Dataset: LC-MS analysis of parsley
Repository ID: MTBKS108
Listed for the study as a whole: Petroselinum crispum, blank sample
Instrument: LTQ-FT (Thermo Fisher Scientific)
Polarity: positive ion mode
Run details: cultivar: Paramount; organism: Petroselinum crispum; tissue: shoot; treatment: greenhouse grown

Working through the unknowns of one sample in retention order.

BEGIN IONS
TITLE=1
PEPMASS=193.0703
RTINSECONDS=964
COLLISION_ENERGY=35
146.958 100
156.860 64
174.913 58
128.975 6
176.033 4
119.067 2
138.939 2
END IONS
Ion formula probably C7H13O6+. A better scan would help confirm this. Some main peaks are unassigned, so the spectrum may be mixed. The spectrum may be mixed.

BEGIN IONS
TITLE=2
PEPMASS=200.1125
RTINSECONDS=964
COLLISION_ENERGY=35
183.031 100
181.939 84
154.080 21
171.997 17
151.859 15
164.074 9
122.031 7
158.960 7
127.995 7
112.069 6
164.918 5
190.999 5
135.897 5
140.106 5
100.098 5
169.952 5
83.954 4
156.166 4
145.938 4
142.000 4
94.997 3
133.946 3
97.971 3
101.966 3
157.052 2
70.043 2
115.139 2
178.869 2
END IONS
Ion formula probably C6H18NO6+. Another ion of the same compound would help confirm this. Some main peaks are unassigned, so the spectrum may be mixed. The spectrum may be mixed.

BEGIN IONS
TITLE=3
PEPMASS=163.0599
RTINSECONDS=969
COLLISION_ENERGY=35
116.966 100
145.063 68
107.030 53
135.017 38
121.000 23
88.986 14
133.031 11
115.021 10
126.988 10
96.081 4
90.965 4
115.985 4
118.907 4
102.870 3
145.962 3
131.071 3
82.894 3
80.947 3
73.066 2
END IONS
Ion formula probably C6H11O5+. A better scan would help confirm this. Some main peaks are unassigned, so the spectrum may be mixed.

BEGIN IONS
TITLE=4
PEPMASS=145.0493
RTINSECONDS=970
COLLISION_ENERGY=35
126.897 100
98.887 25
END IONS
Ion formula C6H9O4+; adduct and structure open. A better scan would help confirm this. Some main peaks are unassigned, so the spectrum may be mixed.

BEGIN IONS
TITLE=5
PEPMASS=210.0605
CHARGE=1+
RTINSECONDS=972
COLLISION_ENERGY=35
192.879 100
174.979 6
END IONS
Ion formula C6H12NO7+; adduct and structure open. A better scan would help confirm this. Some main peaks are unassigned, so the spectrum may be mixed.

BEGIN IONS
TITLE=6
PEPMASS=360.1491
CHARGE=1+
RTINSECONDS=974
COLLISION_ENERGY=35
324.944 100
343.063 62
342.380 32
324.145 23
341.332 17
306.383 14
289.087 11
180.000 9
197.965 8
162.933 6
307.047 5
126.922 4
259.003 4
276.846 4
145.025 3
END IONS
Ion formula probably C12H26NO11+. A better scan would help confirm this. Some main peaks are unassigned, so the spectrum may be mixed.

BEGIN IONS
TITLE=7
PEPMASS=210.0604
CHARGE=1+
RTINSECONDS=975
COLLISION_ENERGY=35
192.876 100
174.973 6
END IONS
Ion formula C6H12NO7+; adduct and structure open. A better scan would help confirm this. Some main peaks are unassigned, so the spectrum may be mixed.

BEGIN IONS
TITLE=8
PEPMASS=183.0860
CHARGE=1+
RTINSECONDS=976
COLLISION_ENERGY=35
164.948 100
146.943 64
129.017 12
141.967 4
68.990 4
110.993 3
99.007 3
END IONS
Ion formula C6H15O6+; adduct and structure open. A better scan would help confirm this. Some main peaks are unassigned, so the spectrum may be mixed.

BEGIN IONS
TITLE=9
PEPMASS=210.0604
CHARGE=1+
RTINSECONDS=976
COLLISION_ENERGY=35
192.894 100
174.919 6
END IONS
Ion formula C6H12NO7+; adduct and structure open. A better scan would help confirm this. Some main peaks are unassigned, so the spectrum may be mixed.

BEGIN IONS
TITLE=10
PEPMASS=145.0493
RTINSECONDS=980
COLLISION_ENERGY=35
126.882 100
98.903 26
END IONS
Ion formula C6H9O4+; adduct and structure open. A better scan would help confirm this. Some main peaks are unassigned, so the spectrum may be mixed. The spectrum may be mixed.

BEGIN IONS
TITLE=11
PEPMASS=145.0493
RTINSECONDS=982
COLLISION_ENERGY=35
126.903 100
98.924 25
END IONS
Ion formula probably C6H9O4+. Some main peaks are unassigned, so the spectrum may be mixed.

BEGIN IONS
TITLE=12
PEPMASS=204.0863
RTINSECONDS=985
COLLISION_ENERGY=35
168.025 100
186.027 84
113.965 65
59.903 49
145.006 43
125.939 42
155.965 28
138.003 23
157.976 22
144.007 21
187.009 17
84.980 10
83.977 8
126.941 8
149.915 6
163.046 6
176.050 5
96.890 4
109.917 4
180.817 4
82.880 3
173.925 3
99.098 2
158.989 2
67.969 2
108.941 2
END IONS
Ion formula C8H14NO5+; adduct and structure open. A better scan would help confirm this. Some main peaks are unassigned, so the spectrum may be mixed.

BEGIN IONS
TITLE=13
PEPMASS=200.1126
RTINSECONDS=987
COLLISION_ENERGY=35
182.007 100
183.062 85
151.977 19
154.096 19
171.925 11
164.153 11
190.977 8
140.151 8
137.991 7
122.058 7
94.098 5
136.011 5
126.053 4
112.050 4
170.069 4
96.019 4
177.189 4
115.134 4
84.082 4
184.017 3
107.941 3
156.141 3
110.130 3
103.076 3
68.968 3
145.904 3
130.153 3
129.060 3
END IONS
Ion formula probably C6H18NO6+. Another ion of the same compound would help confirm this. Some main peaks are unassigned, so the spectrum may be mixed.

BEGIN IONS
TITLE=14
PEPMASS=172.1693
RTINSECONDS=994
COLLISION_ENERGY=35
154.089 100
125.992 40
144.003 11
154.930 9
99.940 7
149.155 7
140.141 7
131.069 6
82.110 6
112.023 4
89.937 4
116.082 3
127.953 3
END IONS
Ion formula probably C10H22NO+. A better scan would help confirm this. Some main peaks are unassigned, so the spectrum may be mixed.

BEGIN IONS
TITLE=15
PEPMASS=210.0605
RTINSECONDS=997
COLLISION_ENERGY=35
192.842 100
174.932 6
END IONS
Ion formula C6H12NO7+; adduct and structure open. A better scan would help confirm this. Some main peaks are unassigned, so the spectrum may be mixed.

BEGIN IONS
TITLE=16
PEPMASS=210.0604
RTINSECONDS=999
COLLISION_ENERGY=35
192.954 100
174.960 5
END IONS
Ion formula C6H12NO7+; adduct and structure open. A better scan would help confirm this. Some main peaks are unassigned, so the spectrum may be mixed.

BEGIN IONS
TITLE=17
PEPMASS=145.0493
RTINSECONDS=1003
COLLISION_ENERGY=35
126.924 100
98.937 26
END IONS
Ion formula probably C6H9O4+. Some main peaks are unassigned, so the spectrum may be mixed.

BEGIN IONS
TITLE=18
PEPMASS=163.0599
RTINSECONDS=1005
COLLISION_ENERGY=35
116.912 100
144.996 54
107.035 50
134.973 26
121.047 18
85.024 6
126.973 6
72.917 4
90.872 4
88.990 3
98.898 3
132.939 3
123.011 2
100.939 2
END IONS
Ion formula probably C6H11O5+. Some main peaks are unassigned, so the spectrum may be mixed. The spectrum may be mixed.

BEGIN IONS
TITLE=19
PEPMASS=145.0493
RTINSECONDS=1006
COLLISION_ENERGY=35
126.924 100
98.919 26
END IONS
Ion formula probably C6H9O4+. Some main peaks are unassigned, so the spectrum may be mixed.
